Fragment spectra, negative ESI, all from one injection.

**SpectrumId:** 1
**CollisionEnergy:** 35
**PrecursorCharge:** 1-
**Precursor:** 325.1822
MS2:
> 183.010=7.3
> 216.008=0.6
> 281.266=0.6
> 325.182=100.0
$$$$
Best ion formula, uncertain: C18H29O3S-. Observed at 1.8 min.

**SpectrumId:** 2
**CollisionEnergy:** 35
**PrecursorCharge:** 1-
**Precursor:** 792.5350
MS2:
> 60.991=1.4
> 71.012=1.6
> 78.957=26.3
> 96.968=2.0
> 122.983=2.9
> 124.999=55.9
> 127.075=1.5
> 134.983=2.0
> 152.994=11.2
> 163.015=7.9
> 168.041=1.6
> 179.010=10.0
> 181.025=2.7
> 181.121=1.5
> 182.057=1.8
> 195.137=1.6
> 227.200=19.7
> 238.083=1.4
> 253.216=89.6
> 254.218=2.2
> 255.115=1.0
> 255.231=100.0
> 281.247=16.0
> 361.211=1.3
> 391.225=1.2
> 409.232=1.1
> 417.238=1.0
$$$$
Tentatively CCCCCCCCCCCCCCCC(=O)OCC(COP(=O)(O)OCCNC(=O)OCCOC)OC(=O)CCCCCCCCCCCCCCC or a related isomer (C41H80NO11P, [M-H]-). Observed at 1.5 min.
Annotated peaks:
227.200 = C14H27O2-
253.216 = C16H29O2-
255.231 = C16H31O2-
281.247 = C18H33O2-
Possible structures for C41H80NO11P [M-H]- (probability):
CCCCCCCCCCCCCCCC(=O)OCC(COP(=O)(O)OCCNC(=O)OCCOC)OC(=O)CCCCCCCCCCCCCCC (0.51)
other (0.49)

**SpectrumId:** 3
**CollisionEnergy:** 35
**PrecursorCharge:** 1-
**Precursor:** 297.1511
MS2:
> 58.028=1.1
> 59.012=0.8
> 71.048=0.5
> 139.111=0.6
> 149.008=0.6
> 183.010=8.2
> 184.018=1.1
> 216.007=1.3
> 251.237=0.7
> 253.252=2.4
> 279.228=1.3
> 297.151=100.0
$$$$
Ion C16H25O3S-, likely [M-H]- of C16H26O3S; structure open. Observed at 1.6 min.

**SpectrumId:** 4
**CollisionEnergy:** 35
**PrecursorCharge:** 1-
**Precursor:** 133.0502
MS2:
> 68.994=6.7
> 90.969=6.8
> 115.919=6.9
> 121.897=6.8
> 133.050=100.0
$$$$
Best ion formula, uncertain: C5H9O4-. Observed at 1.3 min.

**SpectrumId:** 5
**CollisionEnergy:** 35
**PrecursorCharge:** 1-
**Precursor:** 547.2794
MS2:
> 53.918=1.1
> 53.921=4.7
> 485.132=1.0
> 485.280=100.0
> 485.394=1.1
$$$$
Ranked ion formulas (unconfirmed): C30H44O7P-, score 0.46. Observed at 1.8 min.

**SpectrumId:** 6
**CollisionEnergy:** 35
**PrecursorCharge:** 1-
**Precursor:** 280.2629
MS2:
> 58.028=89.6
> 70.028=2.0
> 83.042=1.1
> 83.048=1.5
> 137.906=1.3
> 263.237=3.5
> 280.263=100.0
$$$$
The ion is C18H34NO-. Observed at 1.5 min.

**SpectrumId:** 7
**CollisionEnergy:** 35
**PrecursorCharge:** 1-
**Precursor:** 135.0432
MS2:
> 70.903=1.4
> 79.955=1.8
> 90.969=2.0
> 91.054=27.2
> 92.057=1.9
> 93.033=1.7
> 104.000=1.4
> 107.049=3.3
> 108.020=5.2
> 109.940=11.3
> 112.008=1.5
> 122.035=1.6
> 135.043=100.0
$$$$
Mass differences fit CO to 107.049, CO2 to 91.054. By mass alone: 122.035 C5H4N3O-, 108.020 C4H2N3O-. Observed at 2.1 min.

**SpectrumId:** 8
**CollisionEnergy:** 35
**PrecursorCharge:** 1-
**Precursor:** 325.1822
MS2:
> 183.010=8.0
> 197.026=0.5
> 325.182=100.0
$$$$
The ion is C18H29O3S-. This scan alone may not settle the call. Observed at 1.4 min.

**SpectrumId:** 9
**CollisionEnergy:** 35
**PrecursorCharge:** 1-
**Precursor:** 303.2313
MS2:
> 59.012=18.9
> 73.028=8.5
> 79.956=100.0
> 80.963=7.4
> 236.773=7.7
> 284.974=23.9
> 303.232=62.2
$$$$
Best ion formula, uncertain: C20H31O2-. Observed at 1.8 min.

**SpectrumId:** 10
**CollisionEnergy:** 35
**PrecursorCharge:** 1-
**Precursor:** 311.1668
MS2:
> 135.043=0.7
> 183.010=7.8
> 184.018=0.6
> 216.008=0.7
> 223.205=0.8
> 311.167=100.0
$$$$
Best ion formula, uncertain: C17H27O3S-. Observed at 1.9 min.

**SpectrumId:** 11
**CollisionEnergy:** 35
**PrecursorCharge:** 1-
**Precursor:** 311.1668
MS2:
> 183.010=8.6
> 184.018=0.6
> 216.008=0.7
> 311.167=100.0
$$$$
The ion is C17H27O3S-. This scan alone may not settle the call. Observed at 1.4 min.

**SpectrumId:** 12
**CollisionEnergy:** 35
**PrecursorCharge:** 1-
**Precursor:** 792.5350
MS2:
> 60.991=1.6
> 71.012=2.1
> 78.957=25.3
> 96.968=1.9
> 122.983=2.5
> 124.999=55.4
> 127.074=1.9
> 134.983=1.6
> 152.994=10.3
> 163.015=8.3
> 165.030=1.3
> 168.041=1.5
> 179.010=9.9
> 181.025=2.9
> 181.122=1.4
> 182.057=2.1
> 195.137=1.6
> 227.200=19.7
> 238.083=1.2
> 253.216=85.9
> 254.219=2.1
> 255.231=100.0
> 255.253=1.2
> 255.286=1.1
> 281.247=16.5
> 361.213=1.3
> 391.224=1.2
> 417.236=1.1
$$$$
Tentatively CCCCCCCCCCCCCCCC(=O)OCC(COP(=O)(O)OCCNC(=O)OCCOC)OC(=O)CCCCCCCCCCCCCCC or a related isomer (C41H80NO11P, [M-H]-). Observed at 1.9 min.
Annotated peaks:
227.200 = C14H27O2-
253.216 = C16H29O2-
255.231 = C16H31O2-
281.247 = C18H33O2-
Possible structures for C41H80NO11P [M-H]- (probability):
CCCCCCCCCCCCCCCC(=O)OCC(COP(=O)(O)OCCNC(=O)OCCOC)OC(=O)CCCCCCCCCCCCCCC (0.51)
other (0.49)

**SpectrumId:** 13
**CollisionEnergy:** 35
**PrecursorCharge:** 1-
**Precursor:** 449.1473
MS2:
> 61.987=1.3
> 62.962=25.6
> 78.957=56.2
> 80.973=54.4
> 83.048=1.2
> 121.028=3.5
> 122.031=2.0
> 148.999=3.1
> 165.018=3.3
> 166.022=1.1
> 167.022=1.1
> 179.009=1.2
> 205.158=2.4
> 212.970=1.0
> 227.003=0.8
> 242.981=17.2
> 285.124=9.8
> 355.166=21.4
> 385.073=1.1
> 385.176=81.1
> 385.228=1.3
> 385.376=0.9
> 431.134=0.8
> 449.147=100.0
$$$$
Ion C19H31O8P2-, likely [M-H]- of C19H32O8P2; structure open. Observed at 1.9 min.

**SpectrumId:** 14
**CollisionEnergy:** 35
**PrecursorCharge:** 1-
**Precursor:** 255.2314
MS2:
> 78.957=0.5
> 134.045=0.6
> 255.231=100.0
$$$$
Ion C16H31O2-, likely [M-H]- of C16H32O2; structure open. Observed at 2.1 min.

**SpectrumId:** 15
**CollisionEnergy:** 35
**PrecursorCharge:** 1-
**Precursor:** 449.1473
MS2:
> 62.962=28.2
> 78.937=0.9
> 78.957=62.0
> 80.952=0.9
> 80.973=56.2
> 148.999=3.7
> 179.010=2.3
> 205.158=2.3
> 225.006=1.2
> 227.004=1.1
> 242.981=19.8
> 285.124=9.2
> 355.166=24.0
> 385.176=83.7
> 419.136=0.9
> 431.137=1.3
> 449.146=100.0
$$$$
Ion C19H31O8P2-, likely [M-H]- of C19H32O8P2; structure open. Observed at 1.5 min.

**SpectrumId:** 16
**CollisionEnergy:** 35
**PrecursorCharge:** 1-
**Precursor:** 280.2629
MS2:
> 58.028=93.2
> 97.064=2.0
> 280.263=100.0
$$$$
The ion is C18H34NO-. This scan alone may not settle the call. Observed at 1.9 min.

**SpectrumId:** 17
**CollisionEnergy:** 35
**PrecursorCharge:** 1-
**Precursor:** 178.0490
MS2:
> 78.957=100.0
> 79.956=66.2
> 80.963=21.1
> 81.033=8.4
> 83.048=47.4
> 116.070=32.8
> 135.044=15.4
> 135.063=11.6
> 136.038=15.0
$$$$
No annotation. The spectrum may be mixed. Observed at 2.0 min.

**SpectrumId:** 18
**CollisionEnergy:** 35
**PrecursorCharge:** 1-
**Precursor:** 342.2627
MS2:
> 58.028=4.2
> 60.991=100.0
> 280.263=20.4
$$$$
The ion is C19H36NO4-. Another ion of the same compound would help confirm this. Some main peaks are unassigned, so the spectrum may be mixed. Observed at 1.6 min.

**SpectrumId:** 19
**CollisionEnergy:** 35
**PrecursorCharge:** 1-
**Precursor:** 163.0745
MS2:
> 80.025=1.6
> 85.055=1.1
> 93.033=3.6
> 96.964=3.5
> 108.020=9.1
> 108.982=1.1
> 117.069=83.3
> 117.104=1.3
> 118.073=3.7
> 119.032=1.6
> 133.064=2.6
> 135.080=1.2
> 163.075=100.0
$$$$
Mass differences fit CH2O2 to 117.069. By mass alone: 108.020 C4H2N3O-. Observed at 1.8 min.

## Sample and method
Species: Mus musculus
Instrument: Thermo Q Exactive Orbitrap
Genotype: wild type dam
Material: fetal brain
Health: normal pregnancy (euglycemic)
Treatment: 13C-glucose infusion of dam for 3 hours
Time: embryonic day 12
This injection: chromatography: HILIC; SeQuant ZIC-HILIC (150 x 2.1mm,5um)
Project: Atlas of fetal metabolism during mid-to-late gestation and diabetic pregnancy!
